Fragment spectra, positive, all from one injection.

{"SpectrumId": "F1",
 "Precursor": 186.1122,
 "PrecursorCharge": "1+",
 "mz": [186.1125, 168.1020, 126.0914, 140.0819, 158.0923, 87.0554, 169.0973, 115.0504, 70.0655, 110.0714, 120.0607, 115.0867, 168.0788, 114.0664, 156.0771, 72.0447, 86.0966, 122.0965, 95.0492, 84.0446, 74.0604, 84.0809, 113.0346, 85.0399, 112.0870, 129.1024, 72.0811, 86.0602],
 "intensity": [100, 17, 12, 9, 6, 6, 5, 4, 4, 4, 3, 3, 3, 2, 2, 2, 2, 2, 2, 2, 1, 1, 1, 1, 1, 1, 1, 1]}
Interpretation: Composition C9H16NO3+; not identified further. RT = 1.1 min

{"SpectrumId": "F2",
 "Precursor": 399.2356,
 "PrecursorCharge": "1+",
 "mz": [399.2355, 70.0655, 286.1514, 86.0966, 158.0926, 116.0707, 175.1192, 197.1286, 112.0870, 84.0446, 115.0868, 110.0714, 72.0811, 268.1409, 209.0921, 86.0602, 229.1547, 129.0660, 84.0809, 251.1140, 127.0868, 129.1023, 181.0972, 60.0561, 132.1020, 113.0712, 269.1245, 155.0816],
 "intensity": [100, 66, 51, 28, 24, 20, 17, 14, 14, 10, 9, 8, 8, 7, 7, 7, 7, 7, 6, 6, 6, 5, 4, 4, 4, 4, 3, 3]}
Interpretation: Reads as magnesium adduct ion (MgC18H35N2O6+). (p = 0.51). RT = 1.1 min

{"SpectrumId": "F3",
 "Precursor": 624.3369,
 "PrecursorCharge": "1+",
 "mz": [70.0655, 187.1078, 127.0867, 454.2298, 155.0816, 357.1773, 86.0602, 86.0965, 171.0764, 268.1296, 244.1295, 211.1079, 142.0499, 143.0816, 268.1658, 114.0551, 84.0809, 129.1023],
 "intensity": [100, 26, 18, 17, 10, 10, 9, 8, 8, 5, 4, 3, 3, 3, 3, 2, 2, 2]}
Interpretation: Ion formula probably C28H46N7O9+. Another ion of the same compound would help confirm this. (p = 0.80). RT = 1.2 min.
Peak assignments: 70.0655 C4H8N+; 86.0602 C4H8NO+; 86.0965 C5H12N+; 127.0867 C6H11N2O+; 155.0816 C7H11N2O2+; 171.0764 C7H11N2O3+; 187.1078 C8H15N2O3+; 244.1295 C10H18N3O4+; 357.1773 C15H25N4O6+; 454.2298 C20H32N5O7+

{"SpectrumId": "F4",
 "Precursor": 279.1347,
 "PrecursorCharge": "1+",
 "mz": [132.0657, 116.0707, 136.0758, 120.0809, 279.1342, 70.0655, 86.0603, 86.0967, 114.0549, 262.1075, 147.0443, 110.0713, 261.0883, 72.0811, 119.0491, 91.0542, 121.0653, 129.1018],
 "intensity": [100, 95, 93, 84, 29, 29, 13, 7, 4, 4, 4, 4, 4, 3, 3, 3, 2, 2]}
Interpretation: Likely tyrosyl-proline, NC(Cc1ccc(O)cc1)C(=O)N1CCCC1C(=O)O or a close isomer (C14H18N2O4, [M+H]+). Class: Carboxylic acids and derivatives. (p = 0.71). RT = 1.7 min.
Candidates for C14H18N2O4 [M+H]+, with the chance of each: tyrosyl-proline, NC(Cc1ccc(O)cc1)C(=O)N1CCCC1C(=O)O 0.32; NC(Cc1ccccc1)C(=O)N1CC(O)CC1C(=O)O 0.12; not listed 0.56
Peak assignments: 70.0655 C4H8N+; 86.0603 C4H8NO+; 86.0967 C5H12N+; 114.0549 C5H8NO2+; 116.0707 C5H10NO2+; 120.0809 C8H10N+; 132.0657 C5H10NO3+; 136.0758 C8H10NO+; 147.0443 C9H7O2+; 262.1075 C14H16NO4+ loss of NH3; 279.1342 precursor

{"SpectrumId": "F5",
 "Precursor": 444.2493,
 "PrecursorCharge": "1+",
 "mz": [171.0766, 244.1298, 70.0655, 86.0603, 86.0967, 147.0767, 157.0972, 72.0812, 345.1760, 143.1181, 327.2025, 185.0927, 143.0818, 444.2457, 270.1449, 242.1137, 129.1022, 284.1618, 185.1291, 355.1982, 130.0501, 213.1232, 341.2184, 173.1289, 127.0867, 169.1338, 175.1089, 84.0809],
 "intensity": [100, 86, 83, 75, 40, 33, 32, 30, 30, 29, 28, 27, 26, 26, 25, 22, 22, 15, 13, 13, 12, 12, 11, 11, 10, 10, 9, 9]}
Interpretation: By mass alone: 171.0766 C7H11N2O3+, 169.1338 C9H17N2O+, 147.0767 C5H11N2O3+, 143.1181 C7H15N2O+, 143.0818 C6H11N2O2+, 130.0501 C5H8NO3+, 86.0967 C5H12N+, 86.0603 C4H8NO+, 84.0809 C5H10N+, 72.0812 C4H10N+, 70.0655 C4H8N+. Possible markers: 86.0967 (leucine or isoleucine immonium), 70.0655 (proline immonium). Tentative formulas, best first: C24H34N3O5+ (score 0.39, explains 88%). RT = 1.8 min

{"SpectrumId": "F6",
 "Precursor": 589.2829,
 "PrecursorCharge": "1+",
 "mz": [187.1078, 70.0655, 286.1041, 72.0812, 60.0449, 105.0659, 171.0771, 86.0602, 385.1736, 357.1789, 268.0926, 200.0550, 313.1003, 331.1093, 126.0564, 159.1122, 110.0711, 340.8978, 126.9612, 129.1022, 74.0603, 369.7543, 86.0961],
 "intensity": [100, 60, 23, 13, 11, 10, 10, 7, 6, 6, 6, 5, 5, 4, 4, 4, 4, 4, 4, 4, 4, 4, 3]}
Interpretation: Likely formula C24H40N6O11 ([M+H]+, ion C24H41N6O11+). Class: Carboxylic acids and derivatives. (p = 0.89). RT = 1.8 min.
Peak assignments: 60.0449 C2H6NO+; 70.0655 C4H8N+; 72.0812 C4H10N+; 86.0602 C4H8NO+; 105.0659 C3H9N2O2+; 110.0711 C5H8N3+; 159.1122 C7H15N2O2+; 171.0771 C7H11N2O3+; 187.1078 C8H15N2O3+; 200.0550 C8H10NO5+; 268.0926 C11H14N3O5+; 286.1041 C11H16N3O6+; 313.1003 C8H17N4O9+; 331.1093 C8H19N4O10+

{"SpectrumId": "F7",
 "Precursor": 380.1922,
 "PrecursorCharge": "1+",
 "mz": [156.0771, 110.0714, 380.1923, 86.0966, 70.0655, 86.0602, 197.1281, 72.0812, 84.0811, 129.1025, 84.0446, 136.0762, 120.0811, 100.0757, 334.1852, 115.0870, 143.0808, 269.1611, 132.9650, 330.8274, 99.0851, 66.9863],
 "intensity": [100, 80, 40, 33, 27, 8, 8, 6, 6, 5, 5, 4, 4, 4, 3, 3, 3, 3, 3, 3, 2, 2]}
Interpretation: Ion formula probably C17H26N5O5+. (p = 0.74). RT = 1.9 min.
Peak assignments: 70.0655 C4H8N+; 72.0812 C4H10N+; 84.0446 C4H6NO+; 84.0811 C5H10N+; 86.0602 C4H8NO+; 86.0966 C5H12N+; 110.0714 C5H8N3+; 129.1025 C6H13N2O+; 156.0771 C6H10N3O2+; 197.1281 C10H17N2O2+; 380.1923 precursor

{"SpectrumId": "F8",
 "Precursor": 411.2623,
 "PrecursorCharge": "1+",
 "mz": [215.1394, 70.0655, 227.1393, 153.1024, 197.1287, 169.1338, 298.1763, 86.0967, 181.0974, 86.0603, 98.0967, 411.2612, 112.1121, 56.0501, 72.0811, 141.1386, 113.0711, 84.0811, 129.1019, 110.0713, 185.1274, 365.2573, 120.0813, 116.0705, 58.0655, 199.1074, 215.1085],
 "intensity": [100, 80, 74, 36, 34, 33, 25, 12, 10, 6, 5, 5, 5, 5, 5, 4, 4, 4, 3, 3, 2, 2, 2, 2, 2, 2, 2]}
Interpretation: Likely formula C20H34N4O5 ([M+H]+, ion C20H35N4O5+). (p = 0.88). RT = 4.5 min.
Peak assignments: 56.0501 C3H6N+; 70.0655 C4H8N+; 72.0811 C4H10N+; 86.0603 C4H8NO+; 86.0967 C5H12N+; 98.0967 C6H12N+; 112.1121 C7H14N+; 141.1386 C8H17N2+; 153.1024 C8H13N2O+; 169.1338 C9H17N2O+; 181.0974 C9H13N2O2+; 197.1287 C10H17N2O2+; 215.1394 C10H19N2O3+; 227.1393 C11H19N2O3+; 298.1763 C14H24N3O4+; 411.2612 precursor

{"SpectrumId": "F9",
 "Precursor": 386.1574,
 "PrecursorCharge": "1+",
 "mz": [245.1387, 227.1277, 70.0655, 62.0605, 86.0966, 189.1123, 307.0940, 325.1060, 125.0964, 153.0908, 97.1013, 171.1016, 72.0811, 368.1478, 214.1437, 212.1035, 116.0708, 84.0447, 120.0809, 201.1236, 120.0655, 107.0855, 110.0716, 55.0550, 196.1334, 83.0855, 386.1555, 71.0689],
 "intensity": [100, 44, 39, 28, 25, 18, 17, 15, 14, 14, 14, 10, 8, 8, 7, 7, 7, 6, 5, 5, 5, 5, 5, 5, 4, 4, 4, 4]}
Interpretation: Tentatively the lipid LPE 9:1;O2 (C14H28NO9P, [M+H]+). (p = 0.67). RT = 5.4 min.
Peak assignments: 55.0550 C4H7+; 62.0605 C2H8NO+; 70.0655 C4H8N+; 72.0811 C4H10N+; 83.0855 C6H11+; 84.0447 C4H6NO+; 86.0966 C5H12N+; 97.1013 C7H13+; 107.0855 C8H11+; 116.0708 C5H10NO2+; 120.0655 C4H10NO3+; 120.0809 C8H10N+; 125.0964 C8H13O+; 153.0908 C9H13O2+; 171.1016 C9H15O3+; 189.1123 C9H17O4+; 196.1334 C11H18NO2+; 214.1437 C11H20NO3+; 227.1277 C12H19O4+; 245.1387 C12H21O5+; 307.0940 C12H20O7P+ loss of C2H9NO2; 325.1060 C12H22O8P+ loss of C2H7NO; 368.1478 C14H27NO8P+ loss of H2O; 386.1555 precursor

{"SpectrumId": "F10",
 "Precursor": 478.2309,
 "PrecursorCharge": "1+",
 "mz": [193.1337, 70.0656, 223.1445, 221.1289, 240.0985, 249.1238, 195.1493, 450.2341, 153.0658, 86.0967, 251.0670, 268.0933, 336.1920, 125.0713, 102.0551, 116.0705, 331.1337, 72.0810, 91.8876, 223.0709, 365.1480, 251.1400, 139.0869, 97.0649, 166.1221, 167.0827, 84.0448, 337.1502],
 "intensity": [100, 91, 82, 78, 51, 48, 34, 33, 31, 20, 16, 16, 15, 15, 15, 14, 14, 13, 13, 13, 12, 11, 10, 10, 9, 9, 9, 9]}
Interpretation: By mass alone: 139.0869 C7H11N2O+, 125.0713 C6H9N2O+, 116.0705 C5H10NO2+, 102.0551 C4H8NO2+, 97.0649 C6H9O+, 86.0967 C5H12N+, 84.0448 C4H6NO+, 72.0810 C4H10N+, 70.0656 C4H8N+. Possible markers: 86.0967 (leucine or isoleucine immonium), 70.0656 (proline immonium). RT = 6.2 min

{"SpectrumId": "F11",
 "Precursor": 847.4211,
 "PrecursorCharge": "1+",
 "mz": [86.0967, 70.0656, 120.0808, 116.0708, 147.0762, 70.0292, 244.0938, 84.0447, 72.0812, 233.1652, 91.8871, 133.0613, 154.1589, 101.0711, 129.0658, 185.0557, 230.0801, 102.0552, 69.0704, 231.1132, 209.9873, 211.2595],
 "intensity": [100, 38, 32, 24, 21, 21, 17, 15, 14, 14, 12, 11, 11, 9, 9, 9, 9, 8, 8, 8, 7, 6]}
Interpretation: Ion formula probably C39H59N8O13+. (p = 0.80). RT = 6.2 min.
Peak assignments: 69.0704 C5H9+; 70.0292 C3H4NO+; 70.0656 C4H8N+; 72.0812 C4H10N+; 84.0447 C4H6NO+; 86.0967 C5H12N+; 101.0711 C4H9N2O+; 102.0552 C4H8NO2+; 116.0708 C5H10NO2+; 120.0808 C8H10N+; 129.0658 C5H9N2O2+; 133.0613 C4H9N2O3+; 147.0762 C5H11N2O3+; 154.1589 C10H20N+; 185.0557 C7H9N2O4+; 231.1132 C13H15N2O2+; 233.1652 C14H21N2O+

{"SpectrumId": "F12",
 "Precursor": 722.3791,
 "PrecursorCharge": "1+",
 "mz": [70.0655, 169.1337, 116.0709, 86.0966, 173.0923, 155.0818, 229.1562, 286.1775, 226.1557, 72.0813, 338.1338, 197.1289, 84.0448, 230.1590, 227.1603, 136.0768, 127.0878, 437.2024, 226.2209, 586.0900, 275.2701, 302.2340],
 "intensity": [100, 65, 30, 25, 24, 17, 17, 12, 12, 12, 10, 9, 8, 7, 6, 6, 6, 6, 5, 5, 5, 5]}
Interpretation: By mass alone: 173.0923 C7H13N2O3+, 155.0818 C7H11N2O2+, 116.0709 C5H10NO2+, 86.0966 C5H12N+, 84.0448 C4H6NO+, 72.0813 C4H10N+, 70.0655 C4H8N+. Possible markers: 86.0966 (leucine or isoleucine immonium), 70.0655 (proline immonium). RT = 6.3 min

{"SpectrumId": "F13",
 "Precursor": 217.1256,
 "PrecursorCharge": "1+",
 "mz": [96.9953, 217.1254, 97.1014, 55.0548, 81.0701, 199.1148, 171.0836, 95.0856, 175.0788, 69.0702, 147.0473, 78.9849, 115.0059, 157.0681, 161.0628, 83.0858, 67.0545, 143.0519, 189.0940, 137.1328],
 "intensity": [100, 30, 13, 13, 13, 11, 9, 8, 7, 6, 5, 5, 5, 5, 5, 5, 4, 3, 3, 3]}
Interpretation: Ion formula probably C11H21O2S+. Much of the strong signal is not assigned to this ion. RT = 6.9 min

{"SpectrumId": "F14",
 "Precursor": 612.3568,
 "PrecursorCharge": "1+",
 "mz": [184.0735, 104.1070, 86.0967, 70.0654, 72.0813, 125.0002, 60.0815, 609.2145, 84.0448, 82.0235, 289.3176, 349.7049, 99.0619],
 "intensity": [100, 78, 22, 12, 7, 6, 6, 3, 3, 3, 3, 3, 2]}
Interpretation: By mass alone: 104.1070 C5H14NO+, 86.0967 C5H12N+, 72.0813 C4H10N+, 70.0654 C4H8N+, 60.0815 C3H10N+. Possible markers: 104.1070 (choline). Tentative formulas, best first: C32H54NO8S+ (score 0.23, explains 76%). RT = 7.4 min

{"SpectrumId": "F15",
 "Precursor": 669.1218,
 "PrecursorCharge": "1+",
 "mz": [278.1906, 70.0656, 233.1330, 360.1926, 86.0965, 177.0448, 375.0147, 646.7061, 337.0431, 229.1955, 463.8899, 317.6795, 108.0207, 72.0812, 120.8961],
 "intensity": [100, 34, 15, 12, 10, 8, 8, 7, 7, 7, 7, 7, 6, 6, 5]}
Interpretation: By mass alone: 86.0965 C5H12N+, 72.0812 C4H10N+, 70.0656 C4H8N+. Possible markers: 70.0656 (proline immonium). RT = 7.7 min

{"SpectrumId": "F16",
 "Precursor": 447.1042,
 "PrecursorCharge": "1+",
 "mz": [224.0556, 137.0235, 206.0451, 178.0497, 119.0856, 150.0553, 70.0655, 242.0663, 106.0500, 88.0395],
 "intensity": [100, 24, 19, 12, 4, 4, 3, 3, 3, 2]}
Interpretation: Ion formula probably C20H19N2O10+. (p = 0.88). RT = 8.1 min.
Peak assignments: 119.0856 C9H11+; 137.0235 C7H5O3+; 178.0497 C9H8NO3+; 206.0451 C10H8NO4+; 224.0556 C10H10NO5+

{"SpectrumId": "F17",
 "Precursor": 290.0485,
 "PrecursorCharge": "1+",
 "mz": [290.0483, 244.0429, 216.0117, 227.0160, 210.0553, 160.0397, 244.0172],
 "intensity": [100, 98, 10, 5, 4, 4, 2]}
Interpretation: Likely formula C14H11NO4S ([M+H]+, ion C14H12NO4S+). (p = 0.87). RT = 9.6 min.
Peak assignments: 216.0117 C11H6NO2S+ loss of C3H6O2; 227.0160 C13H7O2S+ loss of CH5NO2; 244.0429 C13H10NO2S+ loss of CH2O2; 290.0483 precursor

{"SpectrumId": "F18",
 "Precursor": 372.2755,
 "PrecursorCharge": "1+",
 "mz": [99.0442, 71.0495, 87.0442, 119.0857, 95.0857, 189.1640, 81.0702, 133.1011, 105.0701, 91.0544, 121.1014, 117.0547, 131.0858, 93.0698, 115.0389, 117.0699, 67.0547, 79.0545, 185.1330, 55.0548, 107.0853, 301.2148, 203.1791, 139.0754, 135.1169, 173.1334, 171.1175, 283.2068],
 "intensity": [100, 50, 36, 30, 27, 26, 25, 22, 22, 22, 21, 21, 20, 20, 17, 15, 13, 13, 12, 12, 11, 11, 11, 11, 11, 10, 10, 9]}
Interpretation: Likely formula C20H34O5 ([M+NH4]+, ion C20H38NO5+). (p = 0.94). RT = 10.4 min.
Peak assignments: 55.0548 C4H7+; 67.0547 C5H7+; 71.0495 C4H7O+; 79.0545 C6H7+; 81.0702 C6H9+; 87.0442 C4H7O2+; 91.0544 C7H7+; 93.0698 C7H9+; 95.0857 C7H11+; 99.0442 C5H7O2+; 105.0701 C8H9+; 107.0853 C8H11+; 115.0389 C5H7O3+; 117.0547 C5H9O3+; 117.0699 C9H9+; 119.0857 C9H11+; 121.1014 C9H13+; 131.0858 C10H11+; 133.1011 C10H13+; 135.1169 C10H15+; 139.0754 C8H11O2+; 171.1175 C13H15+; 173.1334 C13H17+; 185.1330 C14H17+; 189.1640 C14H21+; 203.1791 C15H23+; 283.2068 C20H27O+ loss of H11NO4

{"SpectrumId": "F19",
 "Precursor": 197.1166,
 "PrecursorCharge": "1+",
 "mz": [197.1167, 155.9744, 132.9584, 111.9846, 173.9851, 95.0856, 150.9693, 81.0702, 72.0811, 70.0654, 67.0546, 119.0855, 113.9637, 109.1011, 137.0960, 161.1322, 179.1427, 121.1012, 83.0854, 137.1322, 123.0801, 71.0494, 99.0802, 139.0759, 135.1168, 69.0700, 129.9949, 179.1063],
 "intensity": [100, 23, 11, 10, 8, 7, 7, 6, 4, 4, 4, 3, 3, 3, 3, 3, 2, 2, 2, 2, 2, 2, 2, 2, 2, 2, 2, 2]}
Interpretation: Precursor loses C2H4O2 to 137.0960. By mass alone: 137.1322 C10H17+, 135.1168 C10H15+, 121.1012 C9H13+, 119.0855 C9H11+, 109.1011 C8H13+, 95.0856 C7H11+, 83.0854 C6H11+, 81.0702 C6H9+, 72.0811 C4H10N+, 71.0494 C4H7O+, 69.0700 C5H9+, 67.0546 C5H7+. RT = 10.7 min

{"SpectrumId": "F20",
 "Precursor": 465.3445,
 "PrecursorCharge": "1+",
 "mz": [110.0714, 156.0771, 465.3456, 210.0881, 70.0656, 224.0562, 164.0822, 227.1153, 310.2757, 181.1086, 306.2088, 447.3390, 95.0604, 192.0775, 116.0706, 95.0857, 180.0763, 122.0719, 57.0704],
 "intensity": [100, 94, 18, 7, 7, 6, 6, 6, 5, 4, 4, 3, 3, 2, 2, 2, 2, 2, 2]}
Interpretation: [M+H]+ of C25H44N4O4; a weak lead is CCCCCCCCCCCCCCCC(=O)NCCC(=O)NC(Cc1cnc[nH]1)C(=O)O or something close to it. (p = 0.67). RT = 10.7 min.
Candidates for C25H44N4O4 [M+H]+, with the chance of each: CCCCCCCCCCCCCCCC(=O)NCCC(=O)NC(Cc1cnc[nH]1)C(=O)O 0.67; not listed 0.33
Peak assignments: 70.0656 C4H8N+; 110.0714 C5H8N3+; 156.0771 C6H10N3O2+; 164.0822 C8H10N3O+; 181.1086 C8H13N4O+; 210.0881 C9H12N3O3+; 310.2757 C19H36NO2+; 465.3456 precursor

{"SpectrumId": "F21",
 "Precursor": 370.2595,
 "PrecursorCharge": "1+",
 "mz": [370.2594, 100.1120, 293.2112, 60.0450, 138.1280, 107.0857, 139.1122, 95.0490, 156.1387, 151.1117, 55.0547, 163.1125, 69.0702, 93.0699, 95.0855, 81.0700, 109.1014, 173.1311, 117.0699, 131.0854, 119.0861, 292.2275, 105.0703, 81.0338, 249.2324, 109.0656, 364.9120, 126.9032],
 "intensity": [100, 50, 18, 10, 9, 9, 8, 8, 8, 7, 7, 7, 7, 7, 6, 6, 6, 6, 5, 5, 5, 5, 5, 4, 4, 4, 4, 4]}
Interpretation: Ion formula probably C20H36NO5+. (p = 0.80). RT = 10.7 min.
Peak assignments: 55.0547 C4H7+; 60.0450 C2H6NO+; 69.0702 C5H9+; 81.0338 C5H5O+; 81.0700 C6H9+; 93.0699 C7H9+; 95.0490 C6H7O+; 95.0855 C7H11+; 100.1120 C6H14N+; 105.0703 C8H9+; 107.0857 C8H11+; 109.0656 C7H9O+; 109.1014 C8H13+; 117.0699 C9H9+; 119.0861 C9H11+; 131.0854 C10H11+; 138.1280 C9H16N+; 139.1122 C9H15O+; 151.1117 C10H15O+; 156.1387 C9H18NO+; 163.1125 C11H15O+; 292.2275 C18H30NO2+ loss of C2H6O3; 293.2112 C18H29O3+ loss of C2H7NO2; 370.2594 precursor

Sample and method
Organism: Bacteroides thetaiotaomicron
MS platform: Q Exactive
Run details: extract: C18 SPE, methanol-water (1:1); treatment: Beef extract; method: C18 reverse phase, positive mode, Q Exactive; medium: PSB; time: 72 h; strain: VPI-5482
Project: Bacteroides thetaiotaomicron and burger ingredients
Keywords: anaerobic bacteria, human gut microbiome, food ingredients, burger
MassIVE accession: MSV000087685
